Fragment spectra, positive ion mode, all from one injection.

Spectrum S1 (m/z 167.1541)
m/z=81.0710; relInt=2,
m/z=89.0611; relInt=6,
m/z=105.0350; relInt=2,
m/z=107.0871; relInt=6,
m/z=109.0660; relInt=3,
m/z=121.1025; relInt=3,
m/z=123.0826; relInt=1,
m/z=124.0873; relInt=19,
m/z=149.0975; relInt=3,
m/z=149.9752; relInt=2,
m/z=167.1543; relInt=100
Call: Ion formula probably C10H19N2+. The call may need more than this one scan. Eluted at 11.7 min.

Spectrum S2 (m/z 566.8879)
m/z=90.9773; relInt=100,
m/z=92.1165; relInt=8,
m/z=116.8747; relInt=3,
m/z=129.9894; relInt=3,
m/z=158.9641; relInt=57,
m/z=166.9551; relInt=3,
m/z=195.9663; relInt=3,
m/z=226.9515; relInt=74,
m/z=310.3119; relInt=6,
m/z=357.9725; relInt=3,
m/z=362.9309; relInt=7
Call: Reads as inorganic or metal-containing ion. Eluted at 11.7 min.

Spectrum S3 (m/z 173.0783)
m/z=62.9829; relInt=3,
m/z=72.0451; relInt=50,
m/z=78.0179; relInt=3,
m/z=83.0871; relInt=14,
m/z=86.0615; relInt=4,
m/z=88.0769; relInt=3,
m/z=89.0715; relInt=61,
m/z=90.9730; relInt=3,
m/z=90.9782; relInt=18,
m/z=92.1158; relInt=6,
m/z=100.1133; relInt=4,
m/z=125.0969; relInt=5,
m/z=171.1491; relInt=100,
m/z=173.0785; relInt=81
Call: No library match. Formula: undetermined. Eluted at 11.7 min.

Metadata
Organism listed for the study: Law enforcement seizures, Powder
Extract: methanol
Material: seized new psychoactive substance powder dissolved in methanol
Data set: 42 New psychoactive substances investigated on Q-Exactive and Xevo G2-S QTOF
